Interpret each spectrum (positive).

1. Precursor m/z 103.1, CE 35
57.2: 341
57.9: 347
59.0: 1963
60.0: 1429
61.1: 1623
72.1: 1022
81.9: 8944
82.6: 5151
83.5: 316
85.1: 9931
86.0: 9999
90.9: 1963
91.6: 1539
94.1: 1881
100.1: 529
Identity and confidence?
Ion formula probably C6H15O+. The call may need more than this one scan. Retention time: 2.2 min.

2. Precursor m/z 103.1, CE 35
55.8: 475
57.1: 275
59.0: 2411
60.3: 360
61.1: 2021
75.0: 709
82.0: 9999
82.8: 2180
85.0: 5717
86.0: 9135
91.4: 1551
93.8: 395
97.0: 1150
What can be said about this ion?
Ion formula probably C6H15O+. The call may need more than this one scan. Retention time: 2.2 min.

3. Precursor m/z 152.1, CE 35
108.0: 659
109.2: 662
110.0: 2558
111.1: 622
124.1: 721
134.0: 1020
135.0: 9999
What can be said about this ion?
Ion formula probably C5H6N5O+. The call may need more than this one scan. Retention time: 2.2 min.

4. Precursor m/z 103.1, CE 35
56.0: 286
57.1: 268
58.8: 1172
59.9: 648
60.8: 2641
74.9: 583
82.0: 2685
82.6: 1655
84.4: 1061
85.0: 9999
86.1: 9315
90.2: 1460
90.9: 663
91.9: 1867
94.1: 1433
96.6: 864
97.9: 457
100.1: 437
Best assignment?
Ion formula probably C6H15O+. The call may need more than this one scan. Retention time: 2.3 min.

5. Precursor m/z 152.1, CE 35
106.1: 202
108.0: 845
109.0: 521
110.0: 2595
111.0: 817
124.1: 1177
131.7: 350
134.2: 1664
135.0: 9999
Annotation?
Ion formula probably C5H6N5O+. The call may need more than this one scan. Retention time: 2.3 min.

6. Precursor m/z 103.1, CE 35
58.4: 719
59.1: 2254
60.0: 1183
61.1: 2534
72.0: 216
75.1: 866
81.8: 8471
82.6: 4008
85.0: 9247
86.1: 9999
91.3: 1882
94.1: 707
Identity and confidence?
Ion formula probably C6H15O+. The call may need more than this one scan. Retention time: 2.3 min.

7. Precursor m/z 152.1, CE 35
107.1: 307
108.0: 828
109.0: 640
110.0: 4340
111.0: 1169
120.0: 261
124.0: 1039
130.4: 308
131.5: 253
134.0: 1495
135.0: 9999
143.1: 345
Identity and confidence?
Ion formula probably C5H6N5O+. The call may need more than this one scan. Retention time: 2.3 min.

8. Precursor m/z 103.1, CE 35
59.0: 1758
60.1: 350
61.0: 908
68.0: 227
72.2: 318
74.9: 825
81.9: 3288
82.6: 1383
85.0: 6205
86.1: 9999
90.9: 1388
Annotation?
Ion formula probably C6H15O+. The call may need more than this one scan. Retention time: 2.3 min.

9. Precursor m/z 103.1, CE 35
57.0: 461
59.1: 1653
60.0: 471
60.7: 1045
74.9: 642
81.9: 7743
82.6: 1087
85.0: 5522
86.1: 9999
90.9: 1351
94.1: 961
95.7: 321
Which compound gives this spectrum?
Ion formula probably C6H15O+. The call may need more than this one scan. Retention time: 2.4 min.

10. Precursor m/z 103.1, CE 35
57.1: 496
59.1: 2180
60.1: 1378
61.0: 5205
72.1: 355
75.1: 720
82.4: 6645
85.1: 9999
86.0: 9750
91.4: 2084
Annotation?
Ion formula probably C6H15O+. The call may need more than this one scan. Retention time: 2.4 min.

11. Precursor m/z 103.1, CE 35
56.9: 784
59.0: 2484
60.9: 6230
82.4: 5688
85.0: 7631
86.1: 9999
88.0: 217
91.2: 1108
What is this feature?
Ion formula probably C6H15O+. The call may need more than this one scan. Retention time: 2.4 min.

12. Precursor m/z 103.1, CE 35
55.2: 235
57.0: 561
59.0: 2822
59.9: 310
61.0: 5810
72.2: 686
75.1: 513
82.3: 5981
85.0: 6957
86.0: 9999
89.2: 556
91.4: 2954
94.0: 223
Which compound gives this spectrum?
Ion formula probably C6H15O+. The call may need more than this one scan. Retention time: 2.4 min.

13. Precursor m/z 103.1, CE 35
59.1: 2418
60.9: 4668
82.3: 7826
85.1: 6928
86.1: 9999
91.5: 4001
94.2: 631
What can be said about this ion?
Ion formula probably C6H15O+. The call may need more than this one scan. Retention time: 2.5 min.

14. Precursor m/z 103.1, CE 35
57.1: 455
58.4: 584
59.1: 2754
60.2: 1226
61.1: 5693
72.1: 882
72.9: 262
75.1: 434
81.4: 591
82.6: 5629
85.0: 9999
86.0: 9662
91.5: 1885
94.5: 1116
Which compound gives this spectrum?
Ion formula probably C6H15O+. The call may need more than this one scan. Retention time: 2.5 min.

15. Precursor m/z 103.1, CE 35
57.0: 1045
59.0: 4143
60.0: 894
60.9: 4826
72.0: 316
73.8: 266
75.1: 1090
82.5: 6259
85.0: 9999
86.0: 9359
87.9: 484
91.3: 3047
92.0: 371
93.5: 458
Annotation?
Ion formula probably C6H15O+. The call may need more than this one scan. Retention time: 2.5 min.

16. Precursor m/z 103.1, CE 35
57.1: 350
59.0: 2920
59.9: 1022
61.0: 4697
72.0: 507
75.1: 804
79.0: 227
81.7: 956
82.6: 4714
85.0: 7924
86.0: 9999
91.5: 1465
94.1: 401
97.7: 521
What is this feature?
Ion formula probably C6H15O+. The call may need more than this one scan. Retention time: 2.5 min.
